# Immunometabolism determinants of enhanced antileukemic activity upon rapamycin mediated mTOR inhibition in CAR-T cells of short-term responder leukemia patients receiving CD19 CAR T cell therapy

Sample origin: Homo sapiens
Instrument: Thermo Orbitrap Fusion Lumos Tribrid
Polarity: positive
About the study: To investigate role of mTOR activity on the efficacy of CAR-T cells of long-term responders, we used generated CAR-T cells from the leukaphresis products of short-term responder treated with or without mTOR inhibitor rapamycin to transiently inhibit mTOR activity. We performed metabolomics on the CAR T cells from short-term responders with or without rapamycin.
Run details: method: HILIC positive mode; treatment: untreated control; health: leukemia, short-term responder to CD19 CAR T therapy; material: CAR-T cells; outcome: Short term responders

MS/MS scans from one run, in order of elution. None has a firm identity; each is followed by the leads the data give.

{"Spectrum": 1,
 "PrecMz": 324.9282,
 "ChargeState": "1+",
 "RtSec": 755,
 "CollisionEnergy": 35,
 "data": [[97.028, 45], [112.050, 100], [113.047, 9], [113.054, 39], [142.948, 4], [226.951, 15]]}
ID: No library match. No confident formula. Precursor loses H3PO4 to 226.951. Fragments with one fitting formula: 112.050 C4H6N3O+, 97.028 C5H5O2+.

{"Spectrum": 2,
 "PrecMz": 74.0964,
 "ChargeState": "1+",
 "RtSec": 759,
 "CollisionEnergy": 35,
 "data": [[44.049, 2, "C2H6N+ (C2H6 lost)"], [44.308, 1], [46.065, 21, "C2H8N+ (C2H4 lost)"], [50.726, 3], [56.049, 3], [56.324, 1], [74.096, 100, "precursor"]]}
ID: Composition C4H12N+; not identified further. Likely class: Organonitrogen compounds. May be an in-source fragment. Estimated probability 1.00.

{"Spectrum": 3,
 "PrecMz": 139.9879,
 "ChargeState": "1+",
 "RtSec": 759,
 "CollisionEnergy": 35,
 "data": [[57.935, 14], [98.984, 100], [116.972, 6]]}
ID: Likely inorganic or metal-containing ion. Estimated probability 0.80. The spectrum may be mixed.

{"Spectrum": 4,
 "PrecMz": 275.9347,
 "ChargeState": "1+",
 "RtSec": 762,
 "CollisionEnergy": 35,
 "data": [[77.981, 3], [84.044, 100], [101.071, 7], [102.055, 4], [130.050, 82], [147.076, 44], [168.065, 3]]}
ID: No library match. No confident formula.

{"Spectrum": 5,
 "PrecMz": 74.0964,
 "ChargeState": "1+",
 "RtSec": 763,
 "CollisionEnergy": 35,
 "data": [[46.065, 19, "C2H8N+ (C2H4 lost)"], [49.994, 1], [50.679, 1], [50.725, 3], [56.049, 2], [69.349, 1], [71.947, 1], [74.096, 100, "precursor"]]}
ID: Composition C4H12N+; not identified further. Likely class: Organonitrogen compounds. May be an in-source fragment. Estimated probability 1.00.

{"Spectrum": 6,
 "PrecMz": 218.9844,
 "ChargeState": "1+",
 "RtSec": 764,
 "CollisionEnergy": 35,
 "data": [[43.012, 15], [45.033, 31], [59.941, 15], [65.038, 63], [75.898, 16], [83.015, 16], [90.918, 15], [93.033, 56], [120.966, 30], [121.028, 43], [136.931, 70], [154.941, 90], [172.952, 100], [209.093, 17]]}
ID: Likely inorganic or metal-containing ion. Estimated probability 0.80.

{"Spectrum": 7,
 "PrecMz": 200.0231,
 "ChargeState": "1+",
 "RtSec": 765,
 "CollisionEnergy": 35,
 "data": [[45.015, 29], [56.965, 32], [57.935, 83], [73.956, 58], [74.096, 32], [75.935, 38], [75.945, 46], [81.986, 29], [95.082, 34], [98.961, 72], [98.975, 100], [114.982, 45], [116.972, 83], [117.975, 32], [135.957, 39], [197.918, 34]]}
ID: Likely inorganic or metal-containing ion. Estimated probability 0.80.

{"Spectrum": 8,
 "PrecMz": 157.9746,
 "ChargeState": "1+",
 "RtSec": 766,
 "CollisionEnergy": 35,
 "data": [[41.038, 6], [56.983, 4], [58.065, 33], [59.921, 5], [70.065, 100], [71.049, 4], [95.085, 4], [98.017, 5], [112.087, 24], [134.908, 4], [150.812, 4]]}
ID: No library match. No confident formula. The spectrum may be mixed.

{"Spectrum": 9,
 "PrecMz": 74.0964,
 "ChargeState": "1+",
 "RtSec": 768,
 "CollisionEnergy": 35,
 "data": [[46.065, 18, "C2H8N+ (C2H4 lost)"], [50.725, 2], [51.097, 1], [56.049, 2], [63.147, 1], [72.065, 1], [74.096, 100, "precursor"]]}
ID: Composition C4H12N+; not identified further. Likely class: Organonitrogen compounds. May be an in-source fragment. Estimated probability 1.00.

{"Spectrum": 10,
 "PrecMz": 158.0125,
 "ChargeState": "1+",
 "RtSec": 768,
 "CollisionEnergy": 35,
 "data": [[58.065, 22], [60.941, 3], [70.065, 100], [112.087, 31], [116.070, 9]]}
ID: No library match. No confident formula. The spectrum may be mixed.

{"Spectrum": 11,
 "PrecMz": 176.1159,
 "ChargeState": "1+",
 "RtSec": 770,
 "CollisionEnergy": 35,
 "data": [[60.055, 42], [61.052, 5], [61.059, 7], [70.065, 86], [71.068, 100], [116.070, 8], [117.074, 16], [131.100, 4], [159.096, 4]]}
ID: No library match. No confident formula. Fragments with one fitting formula: 116.070 C5H10NO2+, 70.065 C4H8N+. The spectrum may be mixed.

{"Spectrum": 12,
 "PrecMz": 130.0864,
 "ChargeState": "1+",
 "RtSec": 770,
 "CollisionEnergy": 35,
 "data": [[41.038, 10, "C3H5+ (C3H7NO2 lost)"], [43.029, 4], [43.054, 12, "C3H7+ (C3H5NO2 lost)"], [60.055, 15], [70.065, 100, "C4H8N+ (C2H4O2 lost)"], [71.049, 32, "C4H7O+ (C2H5NO lost)"], [84.081, 17, "C5H10N+ (CH2O2 lost)"], [112.087, 4]]}
ID: Likely formula C6H11NO2 ([M+H]+, ion C6H12NO2+). Estimated probability 0.84. The spectrum may be mixed.

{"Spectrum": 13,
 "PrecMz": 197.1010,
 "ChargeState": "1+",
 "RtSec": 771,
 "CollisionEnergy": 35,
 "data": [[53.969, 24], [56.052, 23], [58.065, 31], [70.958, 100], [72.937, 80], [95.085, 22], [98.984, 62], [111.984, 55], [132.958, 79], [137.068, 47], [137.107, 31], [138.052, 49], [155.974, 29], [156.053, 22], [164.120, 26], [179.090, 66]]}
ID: Likely formula C6H14N4O2 ([M+Na]+, ion C6H14N4NaO2+). Much of the strong signal is not assigned to this ion.

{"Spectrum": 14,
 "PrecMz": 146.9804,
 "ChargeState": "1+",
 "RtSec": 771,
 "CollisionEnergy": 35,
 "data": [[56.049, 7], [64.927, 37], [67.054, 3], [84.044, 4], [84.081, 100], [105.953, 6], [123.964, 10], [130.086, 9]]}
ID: Likely inorganic or metal-containing ion. A better scan would help confirm this. Estimated probability 0.78. The spectrum may be mixed.

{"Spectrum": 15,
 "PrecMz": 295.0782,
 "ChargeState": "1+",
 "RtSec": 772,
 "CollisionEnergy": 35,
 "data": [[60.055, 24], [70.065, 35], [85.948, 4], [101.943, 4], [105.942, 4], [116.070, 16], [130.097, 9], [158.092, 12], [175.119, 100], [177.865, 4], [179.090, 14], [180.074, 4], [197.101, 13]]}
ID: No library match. No confident formula. Fragments with one fitting formula: 158.092 C6H12N3O2+, 130.097 C5H12N3O+, 116.070 C5H10NO2+, 70.065 C4H8N+. The spectrum may be mixed.
